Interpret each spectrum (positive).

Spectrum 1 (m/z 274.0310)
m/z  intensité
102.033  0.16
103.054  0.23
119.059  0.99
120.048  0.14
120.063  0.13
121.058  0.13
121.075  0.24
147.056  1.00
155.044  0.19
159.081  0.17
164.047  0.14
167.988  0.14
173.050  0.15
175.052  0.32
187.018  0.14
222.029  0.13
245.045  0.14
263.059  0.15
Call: Formula candidates: C9H12N3O3S2+ (score 0.38, explains 76%). Retention time: 3.9 min.

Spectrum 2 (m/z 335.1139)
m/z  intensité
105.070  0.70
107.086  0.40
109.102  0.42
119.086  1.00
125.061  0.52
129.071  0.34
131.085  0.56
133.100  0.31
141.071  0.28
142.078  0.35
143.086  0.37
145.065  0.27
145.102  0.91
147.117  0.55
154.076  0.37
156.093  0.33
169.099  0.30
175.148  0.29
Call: Formula candidates: C17H19O7+ (score 0.49, explains 91%). Low-mass fragments fit 109.102 C8H13+. Retention time: 4.5 min.

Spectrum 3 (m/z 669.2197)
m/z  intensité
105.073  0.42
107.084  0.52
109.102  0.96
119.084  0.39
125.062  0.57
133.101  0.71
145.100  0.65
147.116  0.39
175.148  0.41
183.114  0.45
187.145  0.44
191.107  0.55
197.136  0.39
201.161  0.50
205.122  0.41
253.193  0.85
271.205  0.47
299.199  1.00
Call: Low-mass fragments fit 125.062 C7H9O2+, 109.102 C8H13+. Retention time: 4.5 min.

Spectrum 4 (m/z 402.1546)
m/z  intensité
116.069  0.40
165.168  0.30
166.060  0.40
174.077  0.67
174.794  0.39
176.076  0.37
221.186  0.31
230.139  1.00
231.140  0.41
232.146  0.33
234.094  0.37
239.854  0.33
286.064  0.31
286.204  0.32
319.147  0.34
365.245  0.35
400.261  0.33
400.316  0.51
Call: Low-mass fragments fit 116.069 C5H10NO2+. Retention time: 5.1 min.

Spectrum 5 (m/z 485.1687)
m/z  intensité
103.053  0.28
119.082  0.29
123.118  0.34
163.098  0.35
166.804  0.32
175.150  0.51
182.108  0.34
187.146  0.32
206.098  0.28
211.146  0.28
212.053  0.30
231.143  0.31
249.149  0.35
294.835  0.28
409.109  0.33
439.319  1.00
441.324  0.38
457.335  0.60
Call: Low-mass fragments fit 123.118 C9H15+. Retention time: 5.1 min.

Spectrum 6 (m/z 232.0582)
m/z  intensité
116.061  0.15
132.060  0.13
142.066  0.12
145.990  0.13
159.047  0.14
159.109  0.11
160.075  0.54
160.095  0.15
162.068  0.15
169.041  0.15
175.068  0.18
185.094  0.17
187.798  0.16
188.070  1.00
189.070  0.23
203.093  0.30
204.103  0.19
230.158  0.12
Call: Precursor loses CO2 to 188.070. Retention time: 5.3 min.

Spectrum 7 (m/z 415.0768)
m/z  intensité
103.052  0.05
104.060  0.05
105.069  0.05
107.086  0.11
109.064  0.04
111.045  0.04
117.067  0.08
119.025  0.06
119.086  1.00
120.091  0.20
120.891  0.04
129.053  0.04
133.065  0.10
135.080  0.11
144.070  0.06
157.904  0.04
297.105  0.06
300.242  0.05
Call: Formula candidates: C18H20N2NaO4S2+ (score 0.17, explains 86%). Retention time: 5.4 min.

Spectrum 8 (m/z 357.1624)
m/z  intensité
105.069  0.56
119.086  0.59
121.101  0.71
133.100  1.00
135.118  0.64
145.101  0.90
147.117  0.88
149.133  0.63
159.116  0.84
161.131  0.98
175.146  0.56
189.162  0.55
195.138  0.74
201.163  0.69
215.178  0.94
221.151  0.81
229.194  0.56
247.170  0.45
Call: Formula candidates: C20H25N2O2S+ (score 0.17, explains 95%). Low-mass fragments fit 135.118 C10H15+. Retention time: 5.5 min.

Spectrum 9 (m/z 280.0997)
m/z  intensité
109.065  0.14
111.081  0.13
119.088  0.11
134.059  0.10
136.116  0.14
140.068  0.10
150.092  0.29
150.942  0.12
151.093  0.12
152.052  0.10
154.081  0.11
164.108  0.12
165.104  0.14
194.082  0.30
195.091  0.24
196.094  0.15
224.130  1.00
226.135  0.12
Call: Formula candidates: C14H18NO3S+ (score 0.48, explains 70%). Retention time: 5.9 min.

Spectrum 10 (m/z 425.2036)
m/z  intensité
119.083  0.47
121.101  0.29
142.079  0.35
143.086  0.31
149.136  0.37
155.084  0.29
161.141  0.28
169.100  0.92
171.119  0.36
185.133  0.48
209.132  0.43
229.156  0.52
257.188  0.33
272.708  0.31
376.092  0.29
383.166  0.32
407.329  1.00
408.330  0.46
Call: Low-mass fragments fit 161.141 C6H17N4O+. Retention time: 5.9 min.

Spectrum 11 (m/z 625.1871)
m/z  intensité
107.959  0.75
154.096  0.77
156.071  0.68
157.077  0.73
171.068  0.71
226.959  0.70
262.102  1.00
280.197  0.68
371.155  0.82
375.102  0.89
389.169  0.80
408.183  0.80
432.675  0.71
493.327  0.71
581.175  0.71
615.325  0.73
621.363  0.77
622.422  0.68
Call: Not annotated. Retention time: 6.0 min.

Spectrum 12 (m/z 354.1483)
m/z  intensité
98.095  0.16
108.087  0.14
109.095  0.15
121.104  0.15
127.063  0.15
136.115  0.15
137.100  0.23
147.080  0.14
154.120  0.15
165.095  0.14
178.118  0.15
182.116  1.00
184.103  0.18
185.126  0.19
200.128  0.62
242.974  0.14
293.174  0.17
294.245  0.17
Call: Precursor loses C6H8O6 to 178.118. Low-mass fragments fit 98.095 C6H12N+. Retention time: 6.0 min.

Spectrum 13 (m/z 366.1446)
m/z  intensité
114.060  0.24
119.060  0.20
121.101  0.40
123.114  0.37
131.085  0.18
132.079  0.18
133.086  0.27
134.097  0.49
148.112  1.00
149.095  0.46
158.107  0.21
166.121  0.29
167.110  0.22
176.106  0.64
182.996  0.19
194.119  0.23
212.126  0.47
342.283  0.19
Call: No annotation. Retention time: 6.8 min.

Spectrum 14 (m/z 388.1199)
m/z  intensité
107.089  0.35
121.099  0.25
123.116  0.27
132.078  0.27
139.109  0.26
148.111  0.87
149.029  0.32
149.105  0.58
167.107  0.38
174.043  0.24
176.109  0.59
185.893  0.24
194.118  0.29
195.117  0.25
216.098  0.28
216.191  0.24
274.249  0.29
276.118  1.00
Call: Formula candidates: C14H23NNaO10+ (score 0.10, explains 73%). Retention time: 6.8 min.

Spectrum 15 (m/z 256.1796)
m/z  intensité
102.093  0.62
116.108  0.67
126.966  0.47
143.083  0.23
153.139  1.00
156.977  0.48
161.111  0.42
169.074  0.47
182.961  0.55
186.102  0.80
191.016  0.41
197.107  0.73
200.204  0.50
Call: Formula candidates: C16H22N3+ (score 0.12, explains 29%). Precursor loses C3H9N to 197.107. Retention time: 7.0 min.

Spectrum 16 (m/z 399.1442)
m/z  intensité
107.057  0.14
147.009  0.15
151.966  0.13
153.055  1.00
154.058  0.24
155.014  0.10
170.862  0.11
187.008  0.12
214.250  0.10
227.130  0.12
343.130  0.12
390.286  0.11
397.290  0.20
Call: Unknown. Retention time: 7.2 min.

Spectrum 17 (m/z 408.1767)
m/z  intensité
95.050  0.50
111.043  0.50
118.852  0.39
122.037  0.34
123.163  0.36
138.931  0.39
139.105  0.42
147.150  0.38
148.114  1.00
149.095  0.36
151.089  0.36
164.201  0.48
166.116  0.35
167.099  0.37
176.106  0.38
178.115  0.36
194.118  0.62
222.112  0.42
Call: Low-mass fragments fit 147.150 C7H19N2O+. Retention time: 7.4 min.

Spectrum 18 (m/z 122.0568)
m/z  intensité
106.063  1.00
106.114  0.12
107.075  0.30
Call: Ion formula probably C5H9NNaO+. Retention time: 7.7 min.

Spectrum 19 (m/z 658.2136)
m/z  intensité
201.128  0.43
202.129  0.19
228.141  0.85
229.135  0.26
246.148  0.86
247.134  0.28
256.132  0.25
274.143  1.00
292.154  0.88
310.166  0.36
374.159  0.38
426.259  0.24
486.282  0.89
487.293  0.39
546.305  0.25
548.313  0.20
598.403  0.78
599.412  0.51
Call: Not annotated. Retention time: 8.1 min.

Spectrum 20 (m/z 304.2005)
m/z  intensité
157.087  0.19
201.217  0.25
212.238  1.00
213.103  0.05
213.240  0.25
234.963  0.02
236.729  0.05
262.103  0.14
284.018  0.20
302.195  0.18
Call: Formula candidates: C15H31NO3P+ (score 0.08, explains 34%). Retention time: 8.2 min.

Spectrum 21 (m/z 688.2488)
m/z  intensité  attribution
159.079  0.14
161.095  0.16  C11H13O+
187.078  0.20  C12H11O2+
205.085  0.56  C12H13O3+
223.097  0.25  C12H15O4+
233.080  0.39  C13H13O4+
251.092  1.00  C13H15O5+
252.097  0.15
262.146  0.12  C15H20NO3+
269.100  0.20
325.163  0.13
407.172  0.11  C21H27O8+
519.291  0.31
520.296  0.11
576.354  0.11
579.311  0.13
631.411  0.29
632.432  0.11
Call: Ion formula probably C30H42NO17+. Retention time: 8.5 min.

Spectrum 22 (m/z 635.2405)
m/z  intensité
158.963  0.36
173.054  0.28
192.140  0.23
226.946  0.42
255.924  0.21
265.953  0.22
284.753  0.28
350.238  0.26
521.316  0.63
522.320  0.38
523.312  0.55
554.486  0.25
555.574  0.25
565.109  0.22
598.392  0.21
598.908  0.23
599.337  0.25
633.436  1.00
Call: Low-mass fragments fit 173.054 C6H9N2O4+. Retention time: 8.6 min.

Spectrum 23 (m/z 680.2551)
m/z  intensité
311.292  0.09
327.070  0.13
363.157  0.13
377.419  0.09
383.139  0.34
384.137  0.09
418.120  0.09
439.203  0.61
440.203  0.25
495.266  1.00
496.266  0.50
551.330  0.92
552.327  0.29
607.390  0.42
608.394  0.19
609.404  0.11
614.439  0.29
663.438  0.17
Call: Not annotated. Retention time: 8.8 min.

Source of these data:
MS platform: maXis
Material: natural product library compound MLS000563519
Run type: standard
Method: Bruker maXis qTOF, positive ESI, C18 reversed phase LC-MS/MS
Study: NIH Natural Products Library
Accession: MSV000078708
